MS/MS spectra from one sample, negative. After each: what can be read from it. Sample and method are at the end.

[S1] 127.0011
51.6765 (14)
59.0135 (100) C2H3O2- loss of CHNaO2
59.0512 (16)
60.3783 (15)
80.1822 (15)
85.1558 (15)
116.6828 (14)
Best ion formula, uncertain: C3H4NaO4-. Another ion of the same compound would help confirm this. Estimated probability 0.62. Observed at 644 s. Collision energy 35.

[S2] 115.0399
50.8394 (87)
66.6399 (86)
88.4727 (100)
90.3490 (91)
The ion is C5H7O3-. A better scan would help confirm this. Much of the strong signal is not assigned to this ion. The spectrum may be mixed. Observed at 644 s. Collision energy 35.

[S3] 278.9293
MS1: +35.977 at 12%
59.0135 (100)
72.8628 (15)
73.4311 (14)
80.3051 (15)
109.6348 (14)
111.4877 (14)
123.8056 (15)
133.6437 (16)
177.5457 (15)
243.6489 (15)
Reads as salt cluster ion (C4H6O8ClNaK-). A better scan would help confirm this. Estimated probability 0.94. Observed at 645 s. Collision energy 35.

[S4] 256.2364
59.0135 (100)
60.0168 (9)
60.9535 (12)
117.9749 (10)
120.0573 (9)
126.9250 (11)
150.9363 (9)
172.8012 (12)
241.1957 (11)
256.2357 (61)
The ion is C16H31O2-. What was isolated is the M+1 isotope of that ion. Estimated probability 0.96. Observed at 646 s. Collision energy 35.

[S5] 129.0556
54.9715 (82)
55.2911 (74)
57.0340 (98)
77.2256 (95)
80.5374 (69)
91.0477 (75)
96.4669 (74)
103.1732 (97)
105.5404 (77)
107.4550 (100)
Best ion formula, uncertain: C6H9O3-. Much of the strong signal is not assigned to this ion. Observed at 648 s. Collision energy 35.

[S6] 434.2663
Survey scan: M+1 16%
55.9869 (4)
59.0134 (10) C2H3O2-
72.0145 (4)
78.0275 (4)
174.9910 (4)
199.7652 (4)
336.2990 (4)
350.8190 (4)
374.2443 (100) C21H32N3O3- loss of C2H4O2
375.2473 (7)
Best ion formula, uncertain: C23H36N3O5-. A better scan would help confirm this. Estimated probability 0.87. Observed at 648 s. Collision energy 35.

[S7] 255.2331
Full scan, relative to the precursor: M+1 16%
59.0135 (100) C2H3O2-
60.0167 (3)
156.9906 (6)
255.2327 (64) precursor
The ion is C16H31O2-. A better scan would help confirm this. Estimated probability 0.98. Observed at 649 s. Collision energy 35.
Chance of each structure for C16H32O2 [M-H]-: 0.22 Tetradecyl acetate, CCCCCCCCCCCCCCOC(C)=O | 0.04 tetradecan-2-yl acetate, CCCCCCCCCCCCC(C)OC(C)=O | 0.03 tetradecan-6-yl acetate, CCCCCCCCC(CCCCC)OC(C)=O | 0.71 other

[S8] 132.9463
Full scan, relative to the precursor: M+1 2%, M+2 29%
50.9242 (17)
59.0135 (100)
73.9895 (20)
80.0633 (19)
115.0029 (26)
No confident formula. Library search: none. Observed at 649 s. Collision energy 35.

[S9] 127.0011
58.4474 (18)
59.0135 (100) C2H3O2- loss of CHNaO2
67.0234 (16)
80.4332 (17)
124.4096 (19)
Best ion formula, uncertain: C3H4NaO4-. Another ion of the same compound would help confirm this. Estimated probability 0.79. Observed at 650 s. Collision energy 35.

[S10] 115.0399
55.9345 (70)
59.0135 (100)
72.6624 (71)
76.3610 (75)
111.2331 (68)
Best ion formula, uncertain: C5H7O3-. A better scan would help confirm this. Much of the strong signal is not assigned to this ion. The spectrum may be mixed. Observed at 650 s. Collision energy 35.

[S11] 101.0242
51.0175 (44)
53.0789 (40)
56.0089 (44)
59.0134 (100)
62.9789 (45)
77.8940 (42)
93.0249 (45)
The ion is C4H5O3-. A better scan would help confirm this. Much of the strong signal is not assigned to this ion. Observed at 651 s. Collision energy 35.

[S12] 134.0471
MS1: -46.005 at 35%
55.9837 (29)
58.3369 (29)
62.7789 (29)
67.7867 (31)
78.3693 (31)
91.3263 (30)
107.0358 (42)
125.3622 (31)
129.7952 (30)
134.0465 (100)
The ion is C5H4N5-. A better scan would help confirm this. Much of the strong signal is not assigned to this ion. Observed at 651 s. Collision energy 35.

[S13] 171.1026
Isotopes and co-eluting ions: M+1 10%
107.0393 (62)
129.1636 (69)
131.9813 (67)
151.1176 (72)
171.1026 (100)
Best ion formula, uncertain: C9H15O3-. A better scan would help confirm this. Much of the strong signal is not assigned to this ion. Observed at 651 s. Collision energy 35.

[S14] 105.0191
59.0135 (100) C2H3O2- loss of CH2O2
The ion is C3H5O4-. A better scan would help confirm this. Estimated probability 0.98. Observed at 652 s. Collision energy 35.

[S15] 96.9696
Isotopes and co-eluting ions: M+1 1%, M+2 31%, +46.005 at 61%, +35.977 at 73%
56.5494 (7)
60.9928 (100) CHO3- loss of HCl
62.7658 (8)
77.1599 (6)
78.9587 (98) CClO2- loss of H2O
80.3845 (7)
Ion CH2ClO3-, likely [M-H]- of CH3ClO3; structure open. A better scan would help confirm this. Estimated probability 0.75. Observed at 652 s. Collision energy 35.
Chance of each structure: 0.22 chloromethanetriol, OC(O)(O)Cl as [M-H]- | 0.06 Carbonic acid, O=C(O)O as [M+Cl]- | 0.72 other

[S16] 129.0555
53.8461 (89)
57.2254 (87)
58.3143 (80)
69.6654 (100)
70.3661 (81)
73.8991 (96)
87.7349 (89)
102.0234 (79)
Best ion formula, uncertain: C6H9O3-. A better scan would help confirm this. Much of the strong signal is not assigned to this ion. Observed at 653 s. Collision energy 35.

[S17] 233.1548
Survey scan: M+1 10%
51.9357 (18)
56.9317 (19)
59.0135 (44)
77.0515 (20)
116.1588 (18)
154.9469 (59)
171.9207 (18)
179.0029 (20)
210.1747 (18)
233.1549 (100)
Best ion formula, uncertain: C15H21O2-. A better scan would help confirm this. Much of the strong signal is not assigned to this ion. Observed at 653 s. Collision energy 35.

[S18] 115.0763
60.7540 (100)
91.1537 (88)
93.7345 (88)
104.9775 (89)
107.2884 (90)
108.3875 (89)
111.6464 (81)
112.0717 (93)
Best ion formula, uncertain: C6H11O2-. A better scan would help confirm this. Much of the strong signal is not assigned to this ion. The spectrum may be mixed. Observed at 654 s. Collision energy 35.

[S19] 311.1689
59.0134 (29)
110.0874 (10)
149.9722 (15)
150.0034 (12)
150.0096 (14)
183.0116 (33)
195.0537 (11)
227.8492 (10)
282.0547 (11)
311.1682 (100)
Best ion formula, uncertain: C17H27O3S-. A better scan would help confirm this. The spectrum may be mixed. Observed at 654 s. Collision energy 35.

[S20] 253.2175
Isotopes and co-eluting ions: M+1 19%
59.0134 (20) C2H3O2-
190.1552 (9)
235.4794 (9)
253.2170 (100) precursor
Best ion formula, uncertain: C16H29O2-. A better scan would help confirm this. Estimated probability 0.88. Observed at 655 s. Collision energy 35.

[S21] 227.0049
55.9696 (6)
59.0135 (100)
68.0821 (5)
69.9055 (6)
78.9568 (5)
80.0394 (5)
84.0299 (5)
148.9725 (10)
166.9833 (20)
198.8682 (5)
Candidate ion formulas, none certain: C6H11O5S2-, score 0.15. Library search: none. The spectrum may be mixed. Observed at 655 s. Collision energy 35.

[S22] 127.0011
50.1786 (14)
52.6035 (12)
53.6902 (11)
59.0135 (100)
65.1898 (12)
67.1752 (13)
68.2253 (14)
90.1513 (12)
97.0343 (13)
Best ion formula, uncertain: C3H4NaO4-. Another ion of the same compound would help confirm this. Much of the strong signal is not assigned to this ion. Observed at 655 s. Collision energy 35.

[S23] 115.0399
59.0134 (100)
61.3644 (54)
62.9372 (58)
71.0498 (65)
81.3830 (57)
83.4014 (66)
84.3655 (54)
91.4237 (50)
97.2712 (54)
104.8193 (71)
Best ion formula, uncertain: C5H7O3-. Much of the strong signal is not assigned to this ion. The spectrum may be mixed. Observed at 655 s. Collision energy 35.

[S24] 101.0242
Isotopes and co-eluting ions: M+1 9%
59.0134 (100) C2H3O2- loss of C2H2O
79.0536 (34)
81.2445 (30)
98.5932 (31)
The ion is C4H5O3-. A better scan would help confirm this. Estimated probability 0.98. Observed at 656 s. Collision energy 35.

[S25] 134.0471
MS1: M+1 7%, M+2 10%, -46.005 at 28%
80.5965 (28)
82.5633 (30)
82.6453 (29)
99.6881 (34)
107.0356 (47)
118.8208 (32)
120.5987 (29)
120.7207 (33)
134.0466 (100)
The ion is C5H4N5-. A better scan would help confirm this. Much of the strong signal is not assigned to this ion. Observed at 657 s. Collision energy 35.

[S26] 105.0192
59.0135 (100) C2H3O2- loss of CH2O2
The ion is C3H5O4-. A better scan would help confirm this. Estimated probability 0.98. Observed at 657 s. Collision energy 35.

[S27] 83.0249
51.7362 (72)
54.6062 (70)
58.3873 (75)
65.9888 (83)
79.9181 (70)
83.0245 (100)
Best ion formula, uncertain: C3H3N2O-. A better scan would help confirm this. Much of the strong signal is not assigned to this ion. Observed at 657 s. Collision energy 35.

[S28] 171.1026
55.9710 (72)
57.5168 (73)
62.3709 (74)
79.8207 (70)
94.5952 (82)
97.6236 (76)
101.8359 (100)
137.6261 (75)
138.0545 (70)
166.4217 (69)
Best ion formula, uncertain: C9H15O3-. A better scan would help confirm this. Much of the strong signal is not assigned to this ion. Observed at 657 s. Collision energy 35.

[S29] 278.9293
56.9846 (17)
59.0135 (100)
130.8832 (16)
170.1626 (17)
Reads as salt cluster ion (C4H6O8ClNaK-). A better scan would help confirm this. Estimated probability 0.93. Observed at 657 s. Collision energy 35.

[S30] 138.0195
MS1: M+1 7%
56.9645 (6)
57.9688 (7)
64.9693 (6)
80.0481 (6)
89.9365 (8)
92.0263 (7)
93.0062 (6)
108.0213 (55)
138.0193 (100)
Tentatively 4-Nitrophenol, O=[N+]([O-])c1ccc(O)cc1 (C6H5NO3, [M-H]-). Observed at 658 s. Collision energy 35.

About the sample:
Species: Vibrio cholerae
Mass spectrometer: Thermo Fusion Orbitrap
Sample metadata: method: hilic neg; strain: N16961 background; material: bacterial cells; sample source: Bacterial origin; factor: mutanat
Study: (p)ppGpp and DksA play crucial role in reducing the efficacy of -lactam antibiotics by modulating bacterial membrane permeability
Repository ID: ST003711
